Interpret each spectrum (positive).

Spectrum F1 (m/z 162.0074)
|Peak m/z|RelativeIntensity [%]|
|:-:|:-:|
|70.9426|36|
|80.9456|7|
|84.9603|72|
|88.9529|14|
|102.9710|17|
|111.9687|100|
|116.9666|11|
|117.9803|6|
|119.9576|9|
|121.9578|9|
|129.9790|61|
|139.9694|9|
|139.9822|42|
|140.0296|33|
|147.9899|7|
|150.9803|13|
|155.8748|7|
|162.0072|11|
Likely inorganic or metal-containing ion. Confidence 0.80. Retention 730 s.

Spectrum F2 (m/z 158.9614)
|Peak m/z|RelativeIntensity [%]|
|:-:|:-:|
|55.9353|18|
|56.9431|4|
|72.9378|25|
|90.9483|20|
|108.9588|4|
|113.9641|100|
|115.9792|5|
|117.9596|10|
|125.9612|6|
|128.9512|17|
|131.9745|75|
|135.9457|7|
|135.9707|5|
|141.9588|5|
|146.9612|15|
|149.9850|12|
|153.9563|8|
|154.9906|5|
Likely inorganic or metal-containing ion. Confidence 0.80. Retention 742 s.

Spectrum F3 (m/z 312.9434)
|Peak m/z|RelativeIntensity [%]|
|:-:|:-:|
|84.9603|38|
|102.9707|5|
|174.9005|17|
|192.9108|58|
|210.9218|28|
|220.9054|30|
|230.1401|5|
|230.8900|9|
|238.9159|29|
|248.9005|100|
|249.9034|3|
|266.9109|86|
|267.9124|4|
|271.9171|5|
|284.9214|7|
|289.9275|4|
Likely inorganic or metal-containing ion. Confidence 0.80. Retention 723 s.

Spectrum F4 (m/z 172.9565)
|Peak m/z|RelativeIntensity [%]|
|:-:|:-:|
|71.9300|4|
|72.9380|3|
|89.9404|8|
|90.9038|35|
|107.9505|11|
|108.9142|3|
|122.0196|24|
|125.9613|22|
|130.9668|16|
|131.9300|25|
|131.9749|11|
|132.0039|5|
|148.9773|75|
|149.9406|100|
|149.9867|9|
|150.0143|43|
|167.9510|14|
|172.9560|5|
Likely inorganic or metal-containing ion. Confidence 0.80. Retention 729 s.

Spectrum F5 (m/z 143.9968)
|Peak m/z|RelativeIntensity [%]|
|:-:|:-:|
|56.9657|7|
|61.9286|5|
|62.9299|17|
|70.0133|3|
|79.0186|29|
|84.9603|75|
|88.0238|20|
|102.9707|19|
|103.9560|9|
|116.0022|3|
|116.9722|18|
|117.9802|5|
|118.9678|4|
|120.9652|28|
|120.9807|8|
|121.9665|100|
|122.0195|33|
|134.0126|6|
Likely inorganic or metal-containing ion. A better scan would help confirm this. Confidence 0.78. Retention 720 s.

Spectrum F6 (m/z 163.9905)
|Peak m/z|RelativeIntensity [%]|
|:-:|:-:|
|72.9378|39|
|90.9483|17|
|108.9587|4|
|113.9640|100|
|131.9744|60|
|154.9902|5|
Likely inorganic or metal-containing ion. Confidence 0.80. Retention 721 s.

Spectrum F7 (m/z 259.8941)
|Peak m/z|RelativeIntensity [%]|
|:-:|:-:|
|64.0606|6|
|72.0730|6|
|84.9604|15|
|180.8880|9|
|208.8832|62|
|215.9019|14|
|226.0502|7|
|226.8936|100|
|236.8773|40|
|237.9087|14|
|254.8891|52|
Likely inorganic or metal-containing ion. Confidence 0.80. Retention 725 s.

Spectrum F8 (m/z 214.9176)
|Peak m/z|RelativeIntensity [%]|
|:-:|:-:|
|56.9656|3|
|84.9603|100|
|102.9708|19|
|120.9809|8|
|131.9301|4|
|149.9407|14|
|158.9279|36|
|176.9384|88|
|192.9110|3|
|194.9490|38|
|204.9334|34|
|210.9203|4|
Likely inorganic or metal-containing ion. Confidence 0.80. Retention 726 s.

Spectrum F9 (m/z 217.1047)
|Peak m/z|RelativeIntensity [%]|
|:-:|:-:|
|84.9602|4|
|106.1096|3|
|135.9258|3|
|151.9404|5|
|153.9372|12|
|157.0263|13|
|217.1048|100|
Likely inorganic or metal-containing ion. A better scan would help confirm this. Confidence 0.78. Retention 719 s.

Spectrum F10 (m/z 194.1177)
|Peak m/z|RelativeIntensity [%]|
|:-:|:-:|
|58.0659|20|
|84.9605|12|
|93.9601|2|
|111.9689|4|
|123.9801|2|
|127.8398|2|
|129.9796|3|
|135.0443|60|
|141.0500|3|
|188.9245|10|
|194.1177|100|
C11H16NO2+; most likely C11H15NO2 as [M+H]+. No structure assigned. A better scan would help confirm this. Confidence 0.85. Retention 738 s.
Possible structures for C11H15NO2 [M+H]+ (probability): 1,3-Benzodioxolylbutanamine, CCC(N)Cc1ccc2c(c1)OCO2: 0.09; CNC(C)Cc1cccc(C(=O)O)c1 (in silico): 0.04; other: 0.87
Peaks: m/z 58.0659 C3H8N+; m/z 135.0443 C8H7O2+ (C3H9N lost); m/z 194.1177 precursor

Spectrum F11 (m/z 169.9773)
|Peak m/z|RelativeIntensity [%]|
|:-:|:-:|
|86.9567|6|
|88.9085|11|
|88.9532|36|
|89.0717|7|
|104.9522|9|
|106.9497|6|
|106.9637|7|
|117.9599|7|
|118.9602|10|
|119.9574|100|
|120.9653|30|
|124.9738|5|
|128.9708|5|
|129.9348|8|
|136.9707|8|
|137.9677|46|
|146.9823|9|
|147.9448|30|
Likely inorganic or metal-containing ion. Confidence 0.80. Retention 719 s.

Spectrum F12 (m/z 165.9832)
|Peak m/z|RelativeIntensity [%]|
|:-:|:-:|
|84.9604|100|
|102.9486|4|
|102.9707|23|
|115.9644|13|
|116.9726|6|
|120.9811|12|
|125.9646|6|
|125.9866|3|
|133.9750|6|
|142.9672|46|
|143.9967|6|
Likely inorganic or metal-containing ion. Confidence 0.80. Retention 733 s.

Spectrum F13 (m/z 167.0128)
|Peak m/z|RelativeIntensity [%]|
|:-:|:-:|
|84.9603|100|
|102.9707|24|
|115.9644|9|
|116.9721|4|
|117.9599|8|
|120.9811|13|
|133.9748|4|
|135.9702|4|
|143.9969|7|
Likely inorganic or metal-containing ion. Confidence 0.80. Retention 720 s.

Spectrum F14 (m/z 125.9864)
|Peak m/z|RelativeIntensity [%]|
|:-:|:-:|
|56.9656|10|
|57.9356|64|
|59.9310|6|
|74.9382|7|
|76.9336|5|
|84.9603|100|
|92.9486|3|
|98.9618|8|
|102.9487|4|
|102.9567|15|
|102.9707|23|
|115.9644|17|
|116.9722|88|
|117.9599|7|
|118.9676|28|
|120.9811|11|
Likely inorganic or metal-containing ion. Confidence 0.80. Retention 718 s.

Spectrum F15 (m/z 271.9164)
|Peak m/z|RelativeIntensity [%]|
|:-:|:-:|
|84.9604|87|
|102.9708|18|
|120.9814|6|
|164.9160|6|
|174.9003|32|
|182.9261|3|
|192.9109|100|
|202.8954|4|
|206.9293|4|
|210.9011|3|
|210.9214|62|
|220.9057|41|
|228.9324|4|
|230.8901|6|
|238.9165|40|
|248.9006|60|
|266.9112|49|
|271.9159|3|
Likely inorganic or metal-containing ion. Confidence 0.80. Retention 721 s.

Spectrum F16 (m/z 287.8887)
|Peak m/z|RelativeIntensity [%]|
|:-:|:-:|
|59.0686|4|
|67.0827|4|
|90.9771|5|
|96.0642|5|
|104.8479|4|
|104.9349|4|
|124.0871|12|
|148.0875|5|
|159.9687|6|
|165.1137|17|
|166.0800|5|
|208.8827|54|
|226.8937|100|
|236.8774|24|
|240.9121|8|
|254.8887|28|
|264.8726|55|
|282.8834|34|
Likely inorganic or metal-containing ion. Confidence 0.80. Retention 719 s.

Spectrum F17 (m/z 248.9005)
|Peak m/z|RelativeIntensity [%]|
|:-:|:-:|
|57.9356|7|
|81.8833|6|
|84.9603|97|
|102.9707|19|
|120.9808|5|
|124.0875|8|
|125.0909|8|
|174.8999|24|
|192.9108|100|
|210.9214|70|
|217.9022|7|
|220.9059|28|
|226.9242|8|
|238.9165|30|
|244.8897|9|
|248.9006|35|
Likely inorganic or metal-containing ion. Confidence 0.80. Retention 721 s.

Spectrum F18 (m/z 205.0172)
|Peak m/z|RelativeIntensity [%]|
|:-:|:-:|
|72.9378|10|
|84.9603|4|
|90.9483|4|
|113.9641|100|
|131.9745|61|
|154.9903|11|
Likely inorganic or metal-containing ion. Confidence 0.80. Retention 722 s.

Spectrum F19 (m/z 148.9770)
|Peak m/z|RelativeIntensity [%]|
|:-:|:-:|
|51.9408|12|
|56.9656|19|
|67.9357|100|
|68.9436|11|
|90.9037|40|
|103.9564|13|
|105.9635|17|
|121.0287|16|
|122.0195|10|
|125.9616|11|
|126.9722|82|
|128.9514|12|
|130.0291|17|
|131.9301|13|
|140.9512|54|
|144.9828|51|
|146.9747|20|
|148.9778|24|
Likely inorganic or metal-containing ion. Confidence 0.80. Retention 723 s.

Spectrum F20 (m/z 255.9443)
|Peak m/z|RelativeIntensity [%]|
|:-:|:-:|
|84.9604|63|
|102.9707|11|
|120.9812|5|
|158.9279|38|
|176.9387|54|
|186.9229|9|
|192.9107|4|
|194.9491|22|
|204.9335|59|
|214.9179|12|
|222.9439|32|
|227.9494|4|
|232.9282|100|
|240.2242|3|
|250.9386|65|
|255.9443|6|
Likely inorganic or metal-containing ion. Confidence 0.80. Retention 721 s.

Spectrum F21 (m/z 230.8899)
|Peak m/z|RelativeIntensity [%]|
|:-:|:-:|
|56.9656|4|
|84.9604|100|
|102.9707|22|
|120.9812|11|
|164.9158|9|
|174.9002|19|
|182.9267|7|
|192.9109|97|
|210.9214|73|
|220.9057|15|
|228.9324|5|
Likely inorganic or metal-containing ion. Confidence 0.80. Retention 724 s.

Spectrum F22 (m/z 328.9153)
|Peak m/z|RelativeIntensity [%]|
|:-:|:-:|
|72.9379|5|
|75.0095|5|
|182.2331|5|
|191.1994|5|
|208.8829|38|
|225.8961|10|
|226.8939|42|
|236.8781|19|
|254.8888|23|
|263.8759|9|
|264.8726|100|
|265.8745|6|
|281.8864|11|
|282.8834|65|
Likely inorganic or metal-containing ion. Confidence 0.80. Retention 719 s.

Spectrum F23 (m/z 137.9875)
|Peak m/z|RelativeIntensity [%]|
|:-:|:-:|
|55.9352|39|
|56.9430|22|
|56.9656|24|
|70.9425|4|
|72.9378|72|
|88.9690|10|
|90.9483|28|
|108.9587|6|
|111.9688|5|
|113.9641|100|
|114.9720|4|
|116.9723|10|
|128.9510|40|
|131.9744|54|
Likely inorganic or metal-containing ion. Confidence 0.80. Retention 724 s.

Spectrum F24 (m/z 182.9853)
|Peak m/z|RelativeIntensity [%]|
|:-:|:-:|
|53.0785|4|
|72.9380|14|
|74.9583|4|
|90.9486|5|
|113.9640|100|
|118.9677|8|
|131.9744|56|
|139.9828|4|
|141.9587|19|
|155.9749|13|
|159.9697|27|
Likely inorganic or metal-containing ion. Confidence 0.80. Retention 743 s.

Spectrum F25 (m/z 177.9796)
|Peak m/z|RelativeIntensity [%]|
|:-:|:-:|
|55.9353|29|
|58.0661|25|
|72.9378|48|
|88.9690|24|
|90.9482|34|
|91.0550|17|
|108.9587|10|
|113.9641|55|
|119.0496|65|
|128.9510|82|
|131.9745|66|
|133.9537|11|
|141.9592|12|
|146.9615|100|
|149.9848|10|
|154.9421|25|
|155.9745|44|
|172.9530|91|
Likely inorganic or metal-containing ion. Confidence 0.80. Retention 724 s.

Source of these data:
Source: Rattus norvegicus
Instrument: Q Exactive
This injection: extract: methanol-water methanol-water (4:1); method: C18 reverse phase, positive mode, Q Exactive; material: blood plasma; treatment: control diet; sleep: sleep deprivation; latitude and longitude as deposited: 42.06 N, 87.67 W; time: time point 4; strain: Sprague Dawley
Data set: ONR Primary - Stool and Plasma
